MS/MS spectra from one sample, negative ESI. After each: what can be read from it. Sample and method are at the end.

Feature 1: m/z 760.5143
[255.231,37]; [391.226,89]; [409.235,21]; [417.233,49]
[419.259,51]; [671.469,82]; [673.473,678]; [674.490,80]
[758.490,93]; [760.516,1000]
Ion formula C40H75NO10P-; adduct and structure open. RT 200 s.

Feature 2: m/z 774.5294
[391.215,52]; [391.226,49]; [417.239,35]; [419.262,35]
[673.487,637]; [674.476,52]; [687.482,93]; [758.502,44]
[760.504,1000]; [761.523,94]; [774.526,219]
Best ion formula, uncertain: C41H77NO10P-. Some main peaks are unassigned, so the spectrum may be mixed. RT 200 s.

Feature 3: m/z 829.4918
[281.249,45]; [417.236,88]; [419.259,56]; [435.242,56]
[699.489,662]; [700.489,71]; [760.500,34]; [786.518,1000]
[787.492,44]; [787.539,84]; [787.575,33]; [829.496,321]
Best ion formula, uncertain: C41H75NaO13P-. This ion alone may not settle the call. RT 200 s.

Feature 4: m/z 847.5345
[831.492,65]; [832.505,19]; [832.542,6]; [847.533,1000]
Best ion formula, uncertain: C44H80O13P-. A better scan would help confirm this. RT 200 s.

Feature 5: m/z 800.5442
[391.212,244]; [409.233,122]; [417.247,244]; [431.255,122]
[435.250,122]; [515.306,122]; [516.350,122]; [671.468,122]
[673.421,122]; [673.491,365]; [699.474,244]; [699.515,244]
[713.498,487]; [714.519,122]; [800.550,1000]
Best ion formula, uncertain: C43H79NO10P-. The spectrum may be mixed. RT 200 s.

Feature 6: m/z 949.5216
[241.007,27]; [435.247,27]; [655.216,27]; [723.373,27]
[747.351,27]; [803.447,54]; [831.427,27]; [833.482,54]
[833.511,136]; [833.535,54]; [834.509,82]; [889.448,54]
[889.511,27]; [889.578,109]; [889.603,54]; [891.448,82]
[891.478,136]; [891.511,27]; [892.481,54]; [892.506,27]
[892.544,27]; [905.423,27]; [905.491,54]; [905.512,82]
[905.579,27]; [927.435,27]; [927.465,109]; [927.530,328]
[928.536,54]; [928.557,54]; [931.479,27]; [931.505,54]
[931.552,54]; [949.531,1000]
Losses from the precursor: H2O to 931.505. Best ion formula, uncertain: C45H81F3O15P-. This ion alone may not settle the call. RT 201 s.

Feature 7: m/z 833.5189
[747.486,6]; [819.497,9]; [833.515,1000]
Tentatively the lipid PI 34:2 (C43H79O13P, [M-H]-). A better scan would help confirm this. Confidence 0.69. RT 202 s.

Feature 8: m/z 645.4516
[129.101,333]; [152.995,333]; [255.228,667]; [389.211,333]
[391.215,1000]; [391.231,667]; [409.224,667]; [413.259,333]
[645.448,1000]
Best ion formula, uncertain: C35H66O8P-. RT 203 s.

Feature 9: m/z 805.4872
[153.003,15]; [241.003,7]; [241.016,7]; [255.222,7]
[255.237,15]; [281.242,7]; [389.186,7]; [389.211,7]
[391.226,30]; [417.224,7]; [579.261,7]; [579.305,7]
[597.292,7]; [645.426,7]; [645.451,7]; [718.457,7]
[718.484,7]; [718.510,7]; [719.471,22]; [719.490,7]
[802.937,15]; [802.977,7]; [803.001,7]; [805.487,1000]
Losses from the precursor: C3H2O3 to 719.490. Likely formula C41H75O13P ([M-H]-, ion C41H74O13P-). RT 203 s.

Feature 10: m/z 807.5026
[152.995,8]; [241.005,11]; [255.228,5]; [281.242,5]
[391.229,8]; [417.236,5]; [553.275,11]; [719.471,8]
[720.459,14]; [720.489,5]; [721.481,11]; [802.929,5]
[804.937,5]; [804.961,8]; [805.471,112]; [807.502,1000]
Best ion formula, uncertain: C41H76O13P-. RT 203 s.

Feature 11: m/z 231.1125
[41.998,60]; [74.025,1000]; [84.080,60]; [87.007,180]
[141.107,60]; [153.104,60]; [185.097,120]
By mass alone: 153.104 C8H13N2O-, 74.025 C2H4NO2-. Commonly read as 74.025 (glycinate), though other structures fit. Formula candidates: C13H15N2O2- (score 0.33, explains 67%). The spectrum may be mixed. RT 203 s.

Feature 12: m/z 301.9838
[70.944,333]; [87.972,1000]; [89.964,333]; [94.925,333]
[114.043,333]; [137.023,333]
Reads as inorganic or metal-containing ion. Confidence 0.65. The spectrum may be mixed. RT 204 s.

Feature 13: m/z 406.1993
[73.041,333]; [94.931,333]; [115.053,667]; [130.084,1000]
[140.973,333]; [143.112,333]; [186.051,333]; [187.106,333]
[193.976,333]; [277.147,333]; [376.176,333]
Best ion formula, uncertain: C20H28N3O6-. A better scan would help confirm this. RT 204 s.

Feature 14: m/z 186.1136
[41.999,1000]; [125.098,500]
[M-H]- of C9H17NO3; best candidate, uncertain: 9-amino-9-oxononanoic acid, NC(=O)CCCCCCCC(=O)O. Confidence 0.57. RT 205 s.
Chance of each structure for C9H17NO3 [M-H]-: 9-amino-9-oxononanoic acid, NC(=O)CCCCCCCC(=O)O, p=57%; not listed, p=43%

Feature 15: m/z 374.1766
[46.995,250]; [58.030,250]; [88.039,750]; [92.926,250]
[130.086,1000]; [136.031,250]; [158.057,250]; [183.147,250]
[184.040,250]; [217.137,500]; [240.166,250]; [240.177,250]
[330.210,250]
Likely formula C16H29N3O5S ([M-H]-, ion C16H28N3O5S-). Class: Carboxylic acids and derivatives. A better scan would help confirm this. Confidence 0.90. RT 205 s.
Chance of each structure for C16H29N3O5S [M-H]-: CSCCC(NC(C)=O)C(=O)NC(CC(C)C)C(=O)NC(C)C(=O)O (in silico), p=11%; CCC(C)C(NC(=O)C(CCSC)NC(C)=O)C(=O)NC(C)C(=O)O (in silico), p=4%; not listed, p=85%

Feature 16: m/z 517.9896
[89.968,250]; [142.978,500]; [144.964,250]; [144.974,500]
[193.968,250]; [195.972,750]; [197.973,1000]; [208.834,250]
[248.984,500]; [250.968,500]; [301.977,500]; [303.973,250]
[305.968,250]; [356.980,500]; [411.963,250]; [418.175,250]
Reads as inorganic or metal-containing ion. Confidence 0.65. RT 205 s.

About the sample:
Species: Homo sapiens
MS platform: ABI Sciex 6600 TripleTOF
Preparation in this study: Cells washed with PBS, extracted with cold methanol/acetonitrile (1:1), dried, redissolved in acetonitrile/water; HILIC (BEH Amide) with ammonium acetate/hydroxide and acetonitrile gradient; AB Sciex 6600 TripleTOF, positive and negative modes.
Genotype: wild type
Material: Cultured cells
Strain: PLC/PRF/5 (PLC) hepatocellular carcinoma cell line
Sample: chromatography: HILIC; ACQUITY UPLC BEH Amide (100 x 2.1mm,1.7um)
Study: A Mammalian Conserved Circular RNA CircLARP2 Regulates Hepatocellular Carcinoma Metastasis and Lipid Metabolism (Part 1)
